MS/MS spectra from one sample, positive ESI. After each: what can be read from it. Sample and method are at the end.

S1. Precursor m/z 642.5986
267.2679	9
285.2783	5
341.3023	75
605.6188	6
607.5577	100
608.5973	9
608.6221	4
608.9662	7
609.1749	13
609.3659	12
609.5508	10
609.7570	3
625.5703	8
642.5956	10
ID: Best ion formula, uncertain: C39H80NO5+. Another ion of the same compound would help confirm this. tR 532 s.

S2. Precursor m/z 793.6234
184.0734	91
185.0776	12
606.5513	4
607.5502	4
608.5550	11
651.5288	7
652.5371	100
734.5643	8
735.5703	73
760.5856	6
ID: Best ion formula, uncertain: C46H86N2O6P+. tR 408 s.
Assigned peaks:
  735.5703 = C44H80O6P+ (C2H6N2 lost)
  184.0734 = C5H15NO4P+

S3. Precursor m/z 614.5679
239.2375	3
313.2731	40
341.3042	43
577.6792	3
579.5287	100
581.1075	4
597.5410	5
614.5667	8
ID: Composition C37H76NO5+; not identified further. tR 507 s.

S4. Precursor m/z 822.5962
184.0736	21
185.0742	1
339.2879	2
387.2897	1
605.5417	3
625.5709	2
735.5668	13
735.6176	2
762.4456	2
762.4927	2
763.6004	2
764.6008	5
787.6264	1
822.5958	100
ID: Best ion formula, uncertain: C47H85NO8P+. Likely class: Glycerophospholipids. tR 409 s.
Assigned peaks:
  822.5958 = C47H85NO8P+ precursor
  763.6004 = C46H84O6P+ (CHNO2 lost)
  735.5668 = C44H80O6P+ (C3H5NO2 lost)
  387.2897 = C25H39O3+
  339.2879 = C21H39O3+
  184.0736 = C5H15NO4P+

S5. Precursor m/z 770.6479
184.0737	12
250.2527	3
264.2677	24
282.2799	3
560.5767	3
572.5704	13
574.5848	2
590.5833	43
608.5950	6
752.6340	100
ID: Composition C45H88NO8+; not identified further. tR 464 s.

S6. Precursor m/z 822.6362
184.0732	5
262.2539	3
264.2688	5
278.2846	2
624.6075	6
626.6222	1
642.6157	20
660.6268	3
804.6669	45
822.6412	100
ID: Best ion formula, uncertain: C46H89NNaO9+. Another ion of the same compound would help confirm this. tR 469 s.

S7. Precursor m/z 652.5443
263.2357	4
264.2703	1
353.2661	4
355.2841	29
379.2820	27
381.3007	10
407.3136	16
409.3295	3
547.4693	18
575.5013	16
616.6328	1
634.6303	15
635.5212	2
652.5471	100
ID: Best ion formula, uncertain: C39H74NO6+. tR 489 s.
Assigned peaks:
  652.5471 = C39H74NO6+ precursor
  635.5212 = C39H71O6+ (NH3 lost)
  575.5013 = C37H67O4+ (C2H7NO2 lost)
  547.4693 = C35H63O4+ (C4H11NO2 lost)
  409.3295 = C25H45O4+
  407.3136 = C25H43O4+
  381.3007 = C23H41O4+
  379.2820 = C23H39O4+
  355.2841 = C21H39O4+
  264.2703 = C18H34N+
  263.2357 = C18H31O+

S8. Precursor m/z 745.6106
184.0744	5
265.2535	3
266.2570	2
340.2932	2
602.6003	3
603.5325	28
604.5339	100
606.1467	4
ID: Tentatively the lipid PE-Cer 40:1;O2 (C42H85N2O6P, [M+H]+). tR 423 s.
Assigned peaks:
  184.0744 = C5H15NO4P+

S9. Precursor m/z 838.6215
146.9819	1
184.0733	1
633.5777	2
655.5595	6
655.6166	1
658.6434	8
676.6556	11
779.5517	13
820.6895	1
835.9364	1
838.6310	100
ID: Probably PC 38:1, C46H90NO8P, as [M+Na]+. tR 493 s.
Assigned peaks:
  838.6310 = C46H90NNaO8P+ precursor
  779.5517 = C43H81NaO8P+ (C3H9N lost)
  655.6166 = C41H84O3P+ (C5H6NNaO5 lost)
  146.9819 = C2H5NaO4P+

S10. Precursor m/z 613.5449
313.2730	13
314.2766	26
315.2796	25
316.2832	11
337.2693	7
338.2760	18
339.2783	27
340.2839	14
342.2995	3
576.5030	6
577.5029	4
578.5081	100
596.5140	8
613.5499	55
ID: Best ion formula, uncertain: C36H73N2O5+. tR 461 s.

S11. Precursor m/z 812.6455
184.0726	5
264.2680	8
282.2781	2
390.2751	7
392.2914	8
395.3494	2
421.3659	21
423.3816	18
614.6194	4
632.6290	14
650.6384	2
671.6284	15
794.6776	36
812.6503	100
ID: Composition C47H91NO7P+; not identified further. tR 530 s.
Assigned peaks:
  812.6503 = C47H91NO7P+ precursor
  614.6194 = C42H80NO+ (C5H11O6P lost)
  423.3816 = C27H51O3+
  421.3659 = C27H49O3+
  395.3494 = C25H47O3+
  392.2914 = C20H43NO4P+
  390.2751 = C20H41NO4P+
  282.2781 = C18H36NO+
  264.2680 = C18H34N+
  184.0726 = C5H15NO4P+

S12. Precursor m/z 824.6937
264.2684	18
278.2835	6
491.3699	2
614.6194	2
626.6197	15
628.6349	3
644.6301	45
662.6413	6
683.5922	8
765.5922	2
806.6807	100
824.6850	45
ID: Composition C49H94NO8+; not identified further. tR 493 s.

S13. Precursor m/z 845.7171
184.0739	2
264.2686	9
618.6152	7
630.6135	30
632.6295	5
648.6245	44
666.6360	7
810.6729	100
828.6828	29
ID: Composition C48H97N2O9+; not identified further. tR 500 s.

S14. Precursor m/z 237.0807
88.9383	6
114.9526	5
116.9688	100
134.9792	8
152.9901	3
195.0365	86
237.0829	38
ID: Probably not a sample metabolite as such: calcium adduct ion, CaC8H21O3S+. tR 522 s.

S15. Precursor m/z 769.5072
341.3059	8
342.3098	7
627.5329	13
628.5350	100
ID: Best ion formula, uncertain: C44H75NaO7P+. Another ion of the same compound would help confirm this. tR 428 s.
Assigned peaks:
  341.3059 = C21H41O3+

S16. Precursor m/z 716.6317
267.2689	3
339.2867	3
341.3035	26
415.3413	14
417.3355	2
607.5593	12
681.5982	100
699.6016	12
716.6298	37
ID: Tentatively CCCCCCCCCCCCCCCCCC(=O)OCC(O)COCC(CO)OC(=O)CCCCCCCCCCCCCCCCC or a related isomer (C42H82O7, [M+NH4]+). tR 509 s.
Possible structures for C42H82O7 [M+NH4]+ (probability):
  0.12 CCCCCCCCCCCCCCCCCC(=O)OCC(O)COCC(O)COC(=O)CCCCCCCCCCCCCCCCC
  0.07 CCCCCCCCCCCCCCCCCC(=O)OCC(COCC(O)CO)OC(=O)CCCCCCCCCCCCCCCCC
  0.06 CCCCCCCCCCCCCCCCCC(=O)OC(CO)COCC(CO)OC(=O)CCCCCCCCCCCCCCCCC
  0.04 CCCCCCCCCCCCCCCCCC(=O)OCC(O)COCC(CO)OC(=O)CCCCCCCCCCCCCCCCC
  0.03 CCCCCCCCCCCCCCCCCC(=O)OCC(COC(=O)CCCCCCCCCCCCCCCCC)OCC(O)CO (in silico)
  0.68 something else
Assigned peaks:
  681.5982 = C42H81O6+ (H2O + NH3 lost)
  415.3413 = C24H47O5+
  341.3035 = C21H41O3+

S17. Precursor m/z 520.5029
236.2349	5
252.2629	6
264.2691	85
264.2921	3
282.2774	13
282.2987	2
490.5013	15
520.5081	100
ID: Probably Cer 34:1;O2, C34H67NO3, as [M+H-H2O]+. tR 417 s.
Assigned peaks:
  520.5081 = C34H66NO2+ precursor
  490.5013 = C33H64NO+ (CH2O lost)
  282.2774 = C18H36NO+
  264.2691 = C18H34N+

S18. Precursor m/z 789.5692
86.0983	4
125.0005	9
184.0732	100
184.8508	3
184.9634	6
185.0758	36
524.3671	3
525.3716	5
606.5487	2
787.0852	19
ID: Best ion formula, uncertain: C42H82N2O9P+. tR 449 s.
Assigned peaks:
  184.0732 = C5H15NO4P+
  125.0005 = C2H6O4P+

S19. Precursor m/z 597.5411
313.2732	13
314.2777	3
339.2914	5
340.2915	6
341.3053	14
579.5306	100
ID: Composition C37H73O5+; not identified further. Another ion of the same compound would help confirm this. tR 507 s.

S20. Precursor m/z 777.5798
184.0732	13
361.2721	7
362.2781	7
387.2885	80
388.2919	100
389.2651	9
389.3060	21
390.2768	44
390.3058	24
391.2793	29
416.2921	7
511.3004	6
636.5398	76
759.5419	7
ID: Composition C44H82NaO9+; not identified further. Another ion of the same compound would help confirm this. tR 419 s.

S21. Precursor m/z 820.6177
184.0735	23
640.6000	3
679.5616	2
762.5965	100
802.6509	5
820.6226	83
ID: Probably HexCer 40:2;O3, C46H87NO9, as [M+Na]+. Another ion of the same compound would help confirm this. tR 444 s.

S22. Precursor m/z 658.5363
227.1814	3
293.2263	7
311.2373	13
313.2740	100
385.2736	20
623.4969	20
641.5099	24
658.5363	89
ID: Best ion formula, uncertain: C41H72NO5+. tR 454 s.
Assigned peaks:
  658.5363 = C41H72NO5+ precursor
  641.5099 = C41H69O5+ (NH3 lost)
  385.2736 = C25H37O3+
  313.2740 = C19H37O3+
  311.2373 = C22H31O+
  293.2263 = C22H29+

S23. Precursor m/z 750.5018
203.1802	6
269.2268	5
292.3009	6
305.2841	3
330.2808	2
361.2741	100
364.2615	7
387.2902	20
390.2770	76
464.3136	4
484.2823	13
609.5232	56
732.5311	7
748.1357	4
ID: Best ion formula, uncertain: C42H73NO8P+. The call may need more than this one scan. tR 413 s.
Assigned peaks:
  609.5232 = C41H69O3+ (CH4NO5P lost)
  484.2823 = C25H43NO6P+
  464.3136 = C23H47NO6P+
  387.2902 = C25H39O3+
  361.2741 = C23H37O3+
  292.3009 = C20H38N+
  269.2268 = C20H29+
  203.1802 = C15H23+

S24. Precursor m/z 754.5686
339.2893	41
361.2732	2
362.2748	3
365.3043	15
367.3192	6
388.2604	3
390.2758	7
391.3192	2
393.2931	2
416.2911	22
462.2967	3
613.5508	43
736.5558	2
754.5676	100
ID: Neutral losses: C2H8NO4P to 613.5508. Tentative formulas, best first: C45H76N3O6+, score 0.10. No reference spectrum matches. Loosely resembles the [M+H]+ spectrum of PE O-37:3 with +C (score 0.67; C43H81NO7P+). tR 448 s.

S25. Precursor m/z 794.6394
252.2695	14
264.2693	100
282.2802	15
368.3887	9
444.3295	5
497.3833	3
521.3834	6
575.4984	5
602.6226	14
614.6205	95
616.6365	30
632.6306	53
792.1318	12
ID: Tentatively the lipid HexCer 41:3;O2 (C47H87NO8, [M+H]+). tR 504 s.
Assigned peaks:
  632.6306 = C42H82NO2+ (C5H6O6 lost)
  616.6365 = C42H82NO+ (C5H6O7 lost)
  614.6205 = C42H80NO+ (C5H8O7 lost)
  602.6226 = C41H80NO+ (C6H8O7 lost)
  521.3834 = C31H53O6+
  444.3295 = C24H46NO6+
  368.3887 = C24H50NO+
  282.2802 = C18H36NO+
  264.2693 = C18H34N+
  252.2695 = C17H34N+

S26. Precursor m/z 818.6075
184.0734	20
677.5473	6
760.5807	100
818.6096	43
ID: Tentatively the lipid PC O-40:7 (C48H84NO7P, [M+H]+). tR 409 s.
Assigned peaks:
  818.6096 = C48H85NO7P+ precursor
  760.5807 = C46H81O6P+•
  184.0734 = C5H15NO4P+

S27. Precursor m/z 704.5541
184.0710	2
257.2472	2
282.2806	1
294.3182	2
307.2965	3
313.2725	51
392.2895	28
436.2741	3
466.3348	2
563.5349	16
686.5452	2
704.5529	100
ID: Tentative formulas, best first: C41H74N3O6+, score 0.49. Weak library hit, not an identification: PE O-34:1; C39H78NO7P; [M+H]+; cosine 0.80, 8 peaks. tR 466 s.

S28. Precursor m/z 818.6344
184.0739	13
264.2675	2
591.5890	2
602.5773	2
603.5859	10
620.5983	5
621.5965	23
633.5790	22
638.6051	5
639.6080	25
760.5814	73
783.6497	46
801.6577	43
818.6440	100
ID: Composition C47H90NNaO6P+; not identified further. Another ion of the same compound would help confirm this. tR 462 s.

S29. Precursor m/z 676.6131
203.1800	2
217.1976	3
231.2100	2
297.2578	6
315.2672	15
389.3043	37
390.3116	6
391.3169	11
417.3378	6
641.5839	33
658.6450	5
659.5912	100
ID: Best ion formula, uncertain: C43H80NO4+. The selected precursor is its M+2 isotope peak. tR 532 s.

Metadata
Species: Mus musculus
Study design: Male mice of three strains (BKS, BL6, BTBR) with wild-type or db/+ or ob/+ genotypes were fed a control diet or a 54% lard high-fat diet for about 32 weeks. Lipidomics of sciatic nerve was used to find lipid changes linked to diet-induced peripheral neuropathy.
Treatment: high-fat diet (54% kcal lard)
Genotype: db/+ heterozygote
Material: sciatic nerve
Time: 36 weeks of age
Strain: BL6 (C57BL/6J)
Method: QTOF positive mode
Study: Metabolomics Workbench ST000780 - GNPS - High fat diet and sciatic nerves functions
